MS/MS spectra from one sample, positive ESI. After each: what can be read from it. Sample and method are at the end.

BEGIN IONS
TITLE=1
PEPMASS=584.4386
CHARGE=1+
584.439 100 C30H58N5O6+ precursor
114.092 25 C6H12NO+ (piece *C(=O)CCCCCN)
228.160 15 C12H22NO3+ (piece *CCCCCC(=O)NCCCCCC(=O)O)
209.165 13 C12H21N2O+
471.355 12 C24H47N4O5+ (piece *NCCCCCC(=O)NCCCCCC(=O)NCCCCCC(=O)NCCCCCC(=O)O)
227.176 11 C12H23N2O2+ (piece *C(=O)CCCCCNC(=O)CCCCCN)
322.249 9 C18H32N3O2+
566.428 7 C30H56N5O5+ (loss of H2O)
358.271 7 C18H36N3O4+ (piece *NCCCCCC(=O)NCCCCCC(=O)NCCCCCC(=O)O)
96.081 7 C6H10N+
340.260 7 C18H34N3O3+ (piece *C(=O)CCCCCNC(=O)CCCCCNC(=O)CCCCCN)
245.186 6 C12H25N2O3+ (piece *NCCCCCC(=O)NCCCCCC(=O)O)
341.244 6 C18H33N2O4+ (piece *CCCCCC(=O)NCCCCCC(=O)NCCCCCC(=O)O)
453.343 6 C24H45N4O4+ (piece *C(=O)CCCCCNC(=O)CCCCCNC(=O)CCCCCNC(=O)CCCCCN)
226.192 3 C12H24N3O+
435.335 3
132.102 2 C6H14NO2+ (piece *NCCCCCC(=O)O)
113.107 2 C6H13N2+
454.328 2 C24H44N3O5+ (piece *CCCCCC(=O)NCCCCCC(=O)NCCCCCC(=O)NCCCCCC(=O)O)
567.413 2 C30H55N4O6+ (loss of NH3)
86.097 1 C5H12N+ (piece *CCCCCN)
210.149 1
549.183 1
339.277 1
97.065 1
79.054 1
137.060 1
531.146 1
115.075 1
95.049 1
321.266 1
END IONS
Likely NCCCCCC(=O)NCCCCCC(=O)NCCCCCC(=O)NCCCCCC(=O)NCCCCCC(=O)O (C30H57N5O6, [M+H]+). Class: Fatty Acyls. Confidence 0.80. RT = 253 s.
Possible structures for C30H57N5O6 [M+H]+ (probability): NCCCCCC(=O)NCCCCCC(=O)NCCCCCC(=O)NCCCCCC(=O)NCCCCCC(=O)O 80%; not listed 20%

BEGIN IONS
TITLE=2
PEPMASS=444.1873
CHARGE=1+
409.154 100
391.139 79 C20H23O8+ (loss of 2 H2O + NH3)
345.134 77 C19H21O6+ (loss of CH9NO4)
363.145 64 C19H23O7+ (loss of CH7NO3)
373.129 46 C20H21O7+ (loss of H9NO3)
363.107 34 C18H19O8+ (loss of C2H11NO2)
317.139 33 C18H21O5+ (loss of C2H9NO5)
327.123 31 C19H19O5+ (loss of CH11NO5)
381.160 31
303.123 27 C17H19O5+ (loss of C3H11NO5)
409.111 27
299.128 26 C18H19O4+ (loss of C2H11NO6)
427.169 24
444.191 22 C20H30NO10+ precursor
373.167 21
285.113 21 C17H17O4+ (loss of C3H13NO6)
381.110 20
271.133 20 C17H19O3+ (loss of C3H11NO7)
349.129 20 C18H21O7+ (loss of C2H9NO3)
345.097 20 C18H17O7+ (loss of C2H13NO3)
289.107 19
331.118 19 C18H19O6+ (loss of C2H11NO4)
301.144 18 C18H21O4+ (loss of C2H9NO6)
391.179 18
335.116 18
317.102 18 C17H17O6+ (loss of C3H13NO4)
391.100 18
141.055 17 C7H9O3+
255.138 17 C17H19O2+ (loss of C3H11NO8)
367.140 17 C18H23O8+ (loss of C2H7NO2)
335.149 16 C18H23O6+ (loss of C2H7NO4)
257.117 16
345.170 16
245.117 15 C15H17O3+ (loss of C5H13NO7)
215.106 15 C14H15O2+
229.123 14 C15H17O2+
END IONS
C20H30NO10+; most likely C20H26O10 as [M+NH4]+. No structure assigned. Confidence 0.95. RT = 254 s

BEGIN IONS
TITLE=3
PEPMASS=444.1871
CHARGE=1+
409.152 100
391.139 85 C20H23O8+ (loss of 2 H2O + NH3)
345.135 64 C19H21O6+ (loss of CH9NO4)
363.145 63 C19H23O7+ (loss of CH7NO3)
373.129 39 C20H21O7+ (loss of H9NO3)
317.140 34 C18H21O5+ (loss of C2H9NO5)
427.167 33
299.129 31
381.160 30
141.055 24 C7H9O3+
327.124 23
381.111 23
373.169 22
303.124 22 C17H19O5+ (loss of C3H11NO5)
127.076 22 C7H11O2+
285.113 21 C17H17O4+ (loss of C3H13NO6)
363.107 21 C18H19O8+ (loss of C2H11NO2)
349.131 21
409.112 20
271.134 19
331.119 19 C18H19O6+ (loss of C2H11NO4)
229.123 19 C15H17O2+
301.145 18
89.060 18 C4H9O2+
335.146 17
317.103 16 C17H17O6+ (loss of C3H13NO4)
335.116 15
345.171 15
257.118 15
99.044 15 C5H7O2+
367.140 15 C18H23O8+ (loss of C2H7NO2)
391.179 14
215.108 14 C14H15O2+
391.101 14
345.097 14 C18H17O7+ (loss of C2H13NO3)
86.097 14
END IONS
C20H30NO10+; most likely C20H26O10 as [M+NH4]+. No structure assigned. Confidence 0.95. RT = 260 s

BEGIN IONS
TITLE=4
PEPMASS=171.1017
111.081 100 C7H11O+ (loss of C2H4O2)
125.096 96 C8H13O+ (loss of CH2O2)
107.086 51 C8H11+ (loss of CH2O2 + H2O)
93.070 32 C7H9+ (loss of C2H6O3)
83.086 31 C6H11+ (loss of C3H4O3)
153.091 29 C9H13O2+ (loss of H2O)
100.112 15
81.034 12 C5H5O+ (loss of C4H10O2)
95.049 12 C6H7O+ (loss of C3H8O2)
97.065 9 C6H9O+ (loss of C3H6O2)
139.076 7 C8H11O2+ (loss of CH4O)
171.101 7 C9H15O3+ precursor
135.080 5 C9H11O+ (loss of 2 H2O)
79.054 4 C6H7+ (loss of C3H8O3)
142.147 4
81.070 3
83.049 3
111.044 3
109.065 3
91.054 3
109.101 2
99.044 2
89.071 2
129.091 2
END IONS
C9H15O3+; most likely C9H14O3 as [M+H]+. No structure assigned. Class: Lactones. Confidence 0.89. RT = 262 s

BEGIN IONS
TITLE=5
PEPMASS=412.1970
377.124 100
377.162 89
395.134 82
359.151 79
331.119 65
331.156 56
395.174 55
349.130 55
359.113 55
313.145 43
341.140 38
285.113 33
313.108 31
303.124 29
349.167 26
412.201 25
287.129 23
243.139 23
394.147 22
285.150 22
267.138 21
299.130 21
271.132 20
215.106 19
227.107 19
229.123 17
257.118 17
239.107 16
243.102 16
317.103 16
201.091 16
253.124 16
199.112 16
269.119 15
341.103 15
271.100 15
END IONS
C20H30NO8+; most likely C20H26O8 as [M+NH4]+. No structure assigned. RT = 265 s

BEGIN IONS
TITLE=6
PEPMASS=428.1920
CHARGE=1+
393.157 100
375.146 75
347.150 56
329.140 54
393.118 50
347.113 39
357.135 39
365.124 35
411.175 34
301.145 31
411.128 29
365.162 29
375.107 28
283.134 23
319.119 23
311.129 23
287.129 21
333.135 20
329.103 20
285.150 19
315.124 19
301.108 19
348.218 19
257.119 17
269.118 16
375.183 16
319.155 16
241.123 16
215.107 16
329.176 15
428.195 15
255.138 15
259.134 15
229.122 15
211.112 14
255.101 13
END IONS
C20H30NO9+; most likely C20H26O9 as [M+NH4]+. No structure assigned. RT = 268 s

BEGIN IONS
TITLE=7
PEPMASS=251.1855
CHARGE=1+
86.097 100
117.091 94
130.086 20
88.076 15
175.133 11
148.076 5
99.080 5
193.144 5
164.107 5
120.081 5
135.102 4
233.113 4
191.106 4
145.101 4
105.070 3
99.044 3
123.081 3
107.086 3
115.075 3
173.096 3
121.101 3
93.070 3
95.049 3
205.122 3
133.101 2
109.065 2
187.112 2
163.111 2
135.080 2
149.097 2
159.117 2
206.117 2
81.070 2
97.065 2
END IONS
Low-mass fragments fit 117.091 C6H13O2+, 88.076 C4H10NO+, 86.097 C5H12N+. Possible markers: 86.097 (leucine or isoleucine immonium). RT = 270 s

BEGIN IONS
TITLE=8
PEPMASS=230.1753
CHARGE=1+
174.113 100 C8H16NO3+ (piece *OC(=O)N1CCCCC1CCO)
230.175 35 C12H24NO3+ precursor
130.123 35 C7H16NO+ (piece *N1CCCCC1CCO)
112.112 30 C7H14N+ (loss of C5H10O3)
84.081 2
END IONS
Likely Icaridin, CCC(C)OC(=O)N1CCCCC1CCO (C12H23NO3, [M+H]+). Class: Piperidines. Confidence 0.81. RT = 271 s.
Possible structures for C12H23NO3 [M+H]+ (probability): Icaridin, CCC(C)OC(=O)N1CCCCC1CCO 81%; not listed 19%

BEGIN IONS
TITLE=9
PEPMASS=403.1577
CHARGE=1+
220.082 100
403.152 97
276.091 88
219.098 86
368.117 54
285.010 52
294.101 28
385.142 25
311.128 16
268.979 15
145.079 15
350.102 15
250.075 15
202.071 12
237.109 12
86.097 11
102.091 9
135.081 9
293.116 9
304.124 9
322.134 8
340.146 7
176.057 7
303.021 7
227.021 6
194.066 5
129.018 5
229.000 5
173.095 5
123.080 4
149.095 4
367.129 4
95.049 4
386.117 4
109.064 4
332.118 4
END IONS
Low-mass fragments fit 135.081 C9H11O+, 102.091 C5H12NO+, 86.097 C5H12N+. RT = 272 s

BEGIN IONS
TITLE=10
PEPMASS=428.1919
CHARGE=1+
393.157 100
375.145 89 C20H23O7+ (loss of 2 H2O + NH3)
347.150 67 C19H23O6+ (loss of CH7NO3)
329.140 62
393.117 51
411.174 44
357.135 42 C20H21O6+ (loss of H9NO3)
347.113 41 C18H19O7+ (loss of C2H11NO2)
301.145 40
365.124 38 C18H21O8+ (loss of C2H9NO)
365.162 36
311.129 31 C19H19O4+ (loss of CH11NO5)
283.134 31
411.128 30
375.107 29
287.129 26
319.118 25 C17H19O6+ (loss of C3H11NO3)
351.145 24 C18H23O7+ (loss of C2H7NO2)
301.108 24 C17H17O5+ (loss of C3H13NO4)
329.102 23 C18H17O6+ (loss of C2H13NO3)
333.135 22
120.081 21
241.123 19
255.138 18 C17H19O2+ (loss of C3H11NO7)
269.119 18
229.123 18 C15H17O2+ (loss of C5H13NO7)
315.125 17
319.155 17 C18H23O5+ (loss of C2H7NO4)
257.117 16
273.114 16
215.108 16 C14H15O2+
329.176 16
285.150 16
245.117 15 C15H17O3+ (loss of C5H13NO6)
259.134 15 C16H19O3+ (loss of C4H11NO6)
375.183 15
END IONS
The ion is C20H30NO9+. Confidence 1.00. RT = 274 s

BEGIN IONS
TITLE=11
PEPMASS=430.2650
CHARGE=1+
127.075 100 C7H11O2+
133.086 42 C6H13O3+
89.060 41 C4H9O2+
395.133 38
157.086 33 C8H13O3+
377.122 31
395.228 30 C18H35O9+ (loss of H2O + NH3)
349.128 29
377.161 22
87.044 18 C4H7O2+
367.139 18
395.172 17
331.117 17
331.155 16
359.149 15
303.123 15
201.112 13 C10H17O4+
349.165 13
413.138 11
321.134 10
263.150 10
289.107 10
359.112 9
285.113 9
129.091 9 C7H13O2+
313.111 8
394.146 8
103.039 8 C4H7O3+
275.128 8
313.144 8
257.117 8
83.049 8 C5H7O+
85.065 7 C5H9O+
303.159 7
285.149 7
287.128 7
END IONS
C18H40NO10+; most likely C18H36O10 as [M+NH4]+. No structure assigned. This scan alone may not settle the call. Confidence 0.91. RT = 275 s

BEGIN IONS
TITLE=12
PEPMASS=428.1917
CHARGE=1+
348.217 100
393.156 91 C20H25O8+ (loss of H2O + NH3)
375.145 63 C20H23O7+ (loss of 2 H2O + NH3)
347.150 60 C19H23O6+ (loss of CH7NO3)
329.139 55 C19H21O5+ (loss of CH9NO4)
411.172 37
393.116 37
347.112 31 C18H19O7+ (loss of C2H11NO2)
365.123 31 C18H21O8+ (loss of C2H9NO)
357.134 31 C20H21O6+ (loss of H9NO3)
301.144 28 C18H21O4+ (loss of C2H9NO5)
365.161 27 C19H25O7+ (loss of CH5NO2)
375.106 27
283.133 23 C18H19O3+ (loss of C2H11NO6)
311.128 23 C19H19O4+ (loss of CH11NO5)
319.118 21 C17H19O6+ (loss of C3H11NO3)
333.133 20 C18H21O6+ (loss of C2H9NO3)
301.107 19 C17H17O5+ (loss of C3H13NO4)
287.128 19 C17H19O4+ (loss of C3H11NO5)
103.039 18 C4H7O3+
319.155 18 C18H23O5+ (loss of C2H7NO4)
315.123 18 C18H19O5+ (loss of C2H11NO4)
269.117 18 C17H17O3+ (loss of C3H13NO6)
329.102 17 C18H17O6+ (loss of C2H13NO3)
411.125 16
241.123 16
351.145 16 C18H23O7+ (loss of C2H7NO2)
375.182 15
229.122 14 C15H17O2+ (loss of C5H13NO7)
257.117 14
285.149 14 C18H21O3+ (loss of C2H9NO6)
99.044 13 C5H7O2+
213.128 13 C15H17O+
227.107 13 C15H15O2+
331.154 13 C19H23O5+ (loss of CH7NO4)
255.139 13 C17H19O2+ (loss of C3H11NO7)
END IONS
C20H30NO9+; most likely C20H26O9 as [M+NH4]+. No structure assigned. Confidence 0.96. RT = 281 s

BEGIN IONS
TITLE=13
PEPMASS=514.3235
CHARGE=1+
201.124 100 C9H17N2O3+
173.129 100 C8H17N2O2+
300.192 59 C14H26N3O4+
185.165 54 C10H21N2O+
314.208 51 C15H28N3O4+
86.097 40 C5H12N+
213.160 34 C11H21N2O2+
215.139 24 C10H19N2O3+
413.276 13 C20H37N4O5+ (loss of C4H7NO2)
255.170 8 C13H23N2O3+
101.071 7 C4H9N2O+
128.107 4 C7H14NO+
385.281 4 C19H37N4O4+ (loss of C5H7NO3)
514.322 3 C24H44N5O7+ precursor
129.102 3
END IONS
C24H44N5O7+; most likely C24H43N5O7 as [M+H]+. No structure assigned. Class: Carboxylic acids and derivatives. Confidence 0.85. RT = 282 s

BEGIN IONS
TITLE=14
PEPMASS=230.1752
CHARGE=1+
174.113 100 C8H16NO3+ (piece *OC(=O)N1CCCCC1CCO)
230.175 38 C12H24NO3+ precursor
130.123 32 C7H16NO+ (piece *N1CCCCC1CCO)
112.112 28 C7H14N+ (loss of C5H10O3)
84.081 2
END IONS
Likely Icaridin, CCC(C)OC(=O)N1CCCCC1CCO (C12H23NO3, [M+H]+). Class: Piperidines. Confidence 0.81. RT = 282 s.
Possible structures for C12H23NO3 [M+H]+ (probability): Icaridin, CCC(C)OC(=O)N1CCCCC1CCO 81%; not listed 19%

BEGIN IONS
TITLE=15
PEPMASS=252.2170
131.107 100 C7H15O2+ (loss of C5H15NO2)
207.159 90 C10H23O4+ (loss of C2H7N)
107.086 73 C8H11+ (loss of C4H19NO4)
117.091 49 C6H13O2+ (loss of C6H17NO2)
79.054 43 C6H7+ (loss of C6H23NO4)
83.049 43 C5H7O+ (loss of C7H23NO3)
118.094 42
217.063 34
181.086 23
235.016 21
93.070 19 C7H9+ (loss of C5H21NO4)
234.153 19
81.070 17 C6H9+ (loss of C6H21NO4)
84.053 17
135.081 16
101.060 16 C5H9O2+ (loss of C7H21NO2)
234.113 15
178.095 15
133.102 14 C10H13+ (loss of C2H17NO4)
189.164 12
150.100 12
125.060 12
179.107 12
85.065 11 C5H9O+ (loss of C7H21NO3)
173.117 10
206.119 10
216.147 9
176.137 9
217.086 9
149.096 9
97.065 9 C6H9O+ (loss of C6H21NO3)
151.075 9
189.010 9
235.170 8
99.044 8 C5H7O2+ (loss of C7H23NO2)
99.080 7 C6H11O+ (loss of C6H19NO3)
END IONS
C12H30NO4+; most likely C12H26O4 as [M+NH4]+. No structure assigned. Confidence 0.75. RT = 288 s

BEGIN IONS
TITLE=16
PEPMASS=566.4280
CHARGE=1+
566.428 100 C30H56N5O5+ precursor
548.417 37 C30H54N5O4+ (loss of H2O)
114.091 37 C6H12NO+
209.165 32 C12H21N2O+
322.249 19 C18H32N3O2+
435.334 18 C24H43N4O3+ (loss of C6H13NO2)
228.160 14 C12H22NO3+
226.191 11 C12H24N3O+
96.081 10 C6H10N+
86.097 5 C5H12N+
339.275 4 C18H35N4O2+
227.176 4 C12H23N2O2+
113.107 4 C6H13N2+
341.244 4 C18H33N2O4+
107.086 3 C8H11+
120.081 3 C8H10N+
453.345 3
111.044 3 C6H7O2+
151.076 3 C9H11O2+
84.081 3 C5H10N+
531.185 3
109.065 3 C7H9O+
321.267 3
173.096 3 C12H13O+
133.065 3 C9H9O+
87.045 3 C4H7O2+
79.054 2 C6H7+
513.187 2
159.080 2 C11H11O+
83.050 2 C5H7O+
123.080 2 C8H11O+
136.075 2 C8H10NO+
129.102 2 C6H13N2O+
467.169 2
199.111 2 C14H15O+
167.070 2 C9H11O3+
END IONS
[M+H]+ of C30H55N5O5; best candidate, uncertain: O=C1CCCCCNC(=O)CCCCCNC(=O)CCCCCNC(=O)CCCCCNC(=O)CCCCCN1. Confidence 0.56. RT = 295 s.
Possible structures for C30H55N5O5 [M+H]+ (probability): O=C1CCCCCNC(=O)CCCCCNC(=O)CCCCCNC(=O)CCCCCNC(=O)CCCCCN1 56%; not listed 44%

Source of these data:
Source given for the study: environmental samples
Acquired on: Q Exactive
Study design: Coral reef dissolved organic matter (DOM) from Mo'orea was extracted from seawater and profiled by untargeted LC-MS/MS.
Method: Q Exactive LC-MS/MS, PPL extract
Material: seawater DOM (PPL extract)
Setting: coral reef, Mo'orea
Project: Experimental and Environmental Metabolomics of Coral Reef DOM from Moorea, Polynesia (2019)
